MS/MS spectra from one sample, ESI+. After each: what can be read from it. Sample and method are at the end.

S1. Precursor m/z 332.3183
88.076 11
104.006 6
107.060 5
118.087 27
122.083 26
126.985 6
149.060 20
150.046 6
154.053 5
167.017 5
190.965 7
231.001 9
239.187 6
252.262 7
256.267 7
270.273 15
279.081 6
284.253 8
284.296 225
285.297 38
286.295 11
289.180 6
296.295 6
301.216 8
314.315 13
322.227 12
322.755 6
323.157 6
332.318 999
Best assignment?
Ion formula C19H42NO3+; adduct and structure open. A better scan would help confirm this. RT = 225 s.
Fragment ions: 332.318 C19H42NO3+ (precursor); 284.296 C18H38NO+ (CH4O2 lost); 122.083 C4H12NO3+; 118.087 C5H12NO2+; 88.076 C4H10NO+

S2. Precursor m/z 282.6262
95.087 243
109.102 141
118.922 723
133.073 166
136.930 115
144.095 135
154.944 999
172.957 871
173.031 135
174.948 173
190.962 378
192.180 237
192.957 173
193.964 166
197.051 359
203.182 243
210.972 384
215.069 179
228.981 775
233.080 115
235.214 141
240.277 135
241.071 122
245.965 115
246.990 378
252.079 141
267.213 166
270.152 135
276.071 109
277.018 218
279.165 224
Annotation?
Reads as inorganic or metal-containing ion. A better scan would help confirm this. RT = 226 s

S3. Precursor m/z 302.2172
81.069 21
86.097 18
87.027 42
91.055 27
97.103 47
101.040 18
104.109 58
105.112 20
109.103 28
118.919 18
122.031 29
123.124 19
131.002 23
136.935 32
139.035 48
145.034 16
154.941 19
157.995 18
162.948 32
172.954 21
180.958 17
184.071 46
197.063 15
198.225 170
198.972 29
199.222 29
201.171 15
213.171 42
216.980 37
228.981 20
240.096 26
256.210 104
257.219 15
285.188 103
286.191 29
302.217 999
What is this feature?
C16H32NO2S+; most likely C16H31NO2S as [M+H]+. No structure assigned. Class: Carboxylic acids and derivatives. A better scan would help confirm this. RT = 228 s.
Fragment ions: 302.217 C16H32NO2S+ (precursor); 285.188 C16H29O2S+ (NH3 lost); 256.210 C15H30NS+ (CH2O2 lost); 213.171 C13H25S+ (C3H7NO2 lost); 201.171 C12H25S+; 198.225 C13H28N+; 145.034 C6H9O2S+; 109.103 C8H13+; 104.109 C5H14NO+; 101.040 C8H5+; 97.103 C7H13+; 91.055 C7H7+; 87.027 C4H7S+; 86.097 C5H12N+
Chance of each structure for C16H31NO2S [M+H]+: 2-dodecyl-1,3-thiazolidine-4-carboxylic acid, CCCCCCCCCCCCC1NC(C(=O)O)CS1, p=39%; other, p=61%

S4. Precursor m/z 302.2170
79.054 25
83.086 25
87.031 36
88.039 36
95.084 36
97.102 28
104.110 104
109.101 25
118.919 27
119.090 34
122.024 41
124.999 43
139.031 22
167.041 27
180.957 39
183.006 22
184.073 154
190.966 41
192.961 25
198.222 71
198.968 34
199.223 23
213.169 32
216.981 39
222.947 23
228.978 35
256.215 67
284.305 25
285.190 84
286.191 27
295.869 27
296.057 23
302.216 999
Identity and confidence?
Precursor loses NH3 to 285.190. Fragments with one fitting formula: 97.102 C7H13+, 88.039 C3H6NO2+, 83.086 C6H11+. No confident formula. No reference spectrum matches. RT = 229 s

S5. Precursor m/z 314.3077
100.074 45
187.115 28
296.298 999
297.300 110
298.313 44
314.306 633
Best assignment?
C19H40NO2+; most likely C19H39NO2 as [M+H]+. No structure assigned. A better scan would help confirm this. RT = 230 s.
Fragment ions: 314.306 C19H40NO2+ (precursor); 296.298 C19H38NO+ (H2O lost)

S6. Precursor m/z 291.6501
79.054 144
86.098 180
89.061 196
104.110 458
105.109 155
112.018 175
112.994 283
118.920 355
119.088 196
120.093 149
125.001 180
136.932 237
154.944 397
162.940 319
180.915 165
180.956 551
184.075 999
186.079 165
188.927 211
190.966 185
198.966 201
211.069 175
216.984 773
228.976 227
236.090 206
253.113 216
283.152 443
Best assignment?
Fragments with one fitting formula: 89.061 C4H9O2+, 86.098 C5H12N+. No confident formula. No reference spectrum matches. RT = 230 s

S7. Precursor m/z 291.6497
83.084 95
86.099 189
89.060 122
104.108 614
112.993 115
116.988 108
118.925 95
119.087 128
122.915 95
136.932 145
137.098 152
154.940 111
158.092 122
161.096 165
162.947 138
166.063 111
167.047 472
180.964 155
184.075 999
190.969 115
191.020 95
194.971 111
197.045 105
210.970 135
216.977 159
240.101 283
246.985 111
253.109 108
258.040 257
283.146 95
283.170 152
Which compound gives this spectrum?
Fragments with one fitting formula: 89.060 C4H9O2+, 86.099 C5H12N+, 83.084 C6H11+. No confident formula. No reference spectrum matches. RT = 231 s

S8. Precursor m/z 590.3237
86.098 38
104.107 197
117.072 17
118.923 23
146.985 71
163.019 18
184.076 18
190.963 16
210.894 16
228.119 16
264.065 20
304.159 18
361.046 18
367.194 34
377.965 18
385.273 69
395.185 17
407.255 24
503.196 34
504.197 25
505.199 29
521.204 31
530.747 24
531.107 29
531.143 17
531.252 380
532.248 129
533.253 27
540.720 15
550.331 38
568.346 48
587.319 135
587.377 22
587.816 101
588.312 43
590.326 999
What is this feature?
Probably LPC 22:6, C30H50NO7P, as [M+Na]+. RT = 231 s.
Fragment ions: 590.326 C30H50NNaO7P+ (precursor); 532.248 C26H40NNaO7P+ (C4H10 lost); 531.252 C27H41NaO7P+ (C3H9N lost); 146.985 C4H4O4P+; 117.072 C9H9+; 104.107 C5H14NO+; 86.098 C5H12N+

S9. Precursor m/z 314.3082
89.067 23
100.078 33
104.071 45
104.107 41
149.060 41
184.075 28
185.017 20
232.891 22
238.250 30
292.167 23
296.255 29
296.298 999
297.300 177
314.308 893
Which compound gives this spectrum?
C19H40NO2+; most likely C19H39NO2 as [M+H]+. No structure assigned. A better scan would help confirm this. RT = 232 s.
Fragment ions: 314.308 C19H40NO2+ (precursor); 296.298 C19H38NO+ (H2O lost); 104.107 C5H14NO+; 104.071 C4H10NO2+
Chance of each structure for C19H39NO2 [M+H]+: 12-hydroxy-N-methyloctadecanamide, CCCCCCC(O)CCCCCCCCCCC(=O)NC, p=6%; 3-hydroxy-N-methyloctadecanamide, CCCCCCCCCCCCCCCC(O)CC(=O)NC, p=4%; other, p=90%

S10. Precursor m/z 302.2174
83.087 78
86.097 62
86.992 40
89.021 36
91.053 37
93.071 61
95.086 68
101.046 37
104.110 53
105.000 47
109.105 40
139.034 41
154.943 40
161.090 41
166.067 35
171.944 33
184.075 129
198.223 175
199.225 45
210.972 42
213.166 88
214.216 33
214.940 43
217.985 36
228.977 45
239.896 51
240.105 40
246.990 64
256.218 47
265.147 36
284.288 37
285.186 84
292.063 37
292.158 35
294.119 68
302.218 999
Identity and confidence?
Fragments with one fitting formula: 86.097 C5H12N+, 83.087 C6H11+. No confident formula. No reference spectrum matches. RT = 232 s

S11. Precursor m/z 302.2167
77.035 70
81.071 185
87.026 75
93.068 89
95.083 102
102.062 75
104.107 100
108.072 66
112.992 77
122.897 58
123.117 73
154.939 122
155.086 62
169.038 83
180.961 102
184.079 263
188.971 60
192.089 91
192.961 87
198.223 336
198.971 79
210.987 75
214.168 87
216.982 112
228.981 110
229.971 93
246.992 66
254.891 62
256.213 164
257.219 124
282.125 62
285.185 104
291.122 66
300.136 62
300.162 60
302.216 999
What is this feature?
Tentative composition C16H32NO2S+. A better scan would help confirm this. RT = 233 s

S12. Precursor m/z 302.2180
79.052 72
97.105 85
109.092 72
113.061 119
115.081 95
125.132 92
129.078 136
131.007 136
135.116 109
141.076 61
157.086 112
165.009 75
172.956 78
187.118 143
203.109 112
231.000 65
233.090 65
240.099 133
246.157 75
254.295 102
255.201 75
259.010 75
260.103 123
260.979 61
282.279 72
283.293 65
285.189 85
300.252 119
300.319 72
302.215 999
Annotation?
Tentative composition C16H32NO2S+. A better scan would help confirm this. RT = 235 s

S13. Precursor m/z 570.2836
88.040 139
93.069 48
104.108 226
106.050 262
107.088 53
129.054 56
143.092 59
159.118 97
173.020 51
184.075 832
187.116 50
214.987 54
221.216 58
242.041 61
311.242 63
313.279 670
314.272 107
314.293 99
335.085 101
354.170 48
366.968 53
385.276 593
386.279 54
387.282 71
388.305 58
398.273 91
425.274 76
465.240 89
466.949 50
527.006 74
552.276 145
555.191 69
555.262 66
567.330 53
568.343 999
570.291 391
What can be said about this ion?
Ion formula C28H45NO9P+; adduct and structure open. RT = 236 s.
Fragment ions: 570.291 C28H45NO9P+ (precursor); 552.276 C28H43NO8P+ (H2O lost); 354.170 C14H29NO7P+; 314.272 C18H36NO3+; 311.242 C22H31O+; 159.118 C12H15+; 107.088 C8H11+; 106.050 C3H8NO3+; 104.108 C5H14NO+; 88.040 C3H6NO2+

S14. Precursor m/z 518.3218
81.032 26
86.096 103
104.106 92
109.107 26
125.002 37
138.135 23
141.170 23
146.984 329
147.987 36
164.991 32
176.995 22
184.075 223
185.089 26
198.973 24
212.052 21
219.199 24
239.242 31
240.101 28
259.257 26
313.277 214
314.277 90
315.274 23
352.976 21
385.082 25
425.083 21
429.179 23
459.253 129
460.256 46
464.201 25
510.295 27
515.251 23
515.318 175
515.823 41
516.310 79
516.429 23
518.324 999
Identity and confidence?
Probably LPC 16:0, C24H50NO7P, as [M+Na]+. RT = 236 s.
Fragment ions: 518.324 C24H50NNaO7P+ (precursor); 459.253 C21H41NaO7P+ (C3H9N lost); 313.277 C19H37O3+; 219.199 C12H27O3+; 146.984 C2H5NaO4P+; 104.106 C5H14NO+; 86.096 C5H12N+; 81.032 C3H6NaO+

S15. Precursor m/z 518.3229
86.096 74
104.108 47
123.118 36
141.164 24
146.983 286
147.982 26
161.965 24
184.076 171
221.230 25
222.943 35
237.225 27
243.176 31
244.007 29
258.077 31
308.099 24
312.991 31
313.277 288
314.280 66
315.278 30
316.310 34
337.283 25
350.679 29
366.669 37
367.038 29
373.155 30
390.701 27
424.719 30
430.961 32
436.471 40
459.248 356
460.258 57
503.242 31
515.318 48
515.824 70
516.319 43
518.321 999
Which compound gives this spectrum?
Probably LPC 16:0, C24H50NO7P, as [M+Na]+. RT = 237 s.
Fragment ions: 459.248 C21H41NaO7P+ (C3H9N lost); 313.277 C19H37O3+; 237.225 C16H29O+; 221.230 C16H29+; 147.982 C3H3NO4P+; 146.983 C2H5NaO4P+; 141.164 C10H21+; 123.118 C9H15+; 104.108 C5H14NO+; 86.096 C5H12N+

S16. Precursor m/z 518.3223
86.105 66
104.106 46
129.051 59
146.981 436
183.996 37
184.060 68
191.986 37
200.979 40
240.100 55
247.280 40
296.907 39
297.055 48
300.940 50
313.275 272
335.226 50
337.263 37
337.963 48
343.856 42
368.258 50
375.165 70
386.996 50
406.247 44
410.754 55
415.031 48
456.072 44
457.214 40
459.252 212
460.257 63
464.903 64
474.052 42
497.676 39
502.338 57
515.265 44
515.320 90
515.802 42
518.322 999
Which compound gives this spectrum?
Tentative composition C24H50NNaO7P+. RT = 238 s

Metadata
Instrument: maXis
Run type: pooled QC
Project: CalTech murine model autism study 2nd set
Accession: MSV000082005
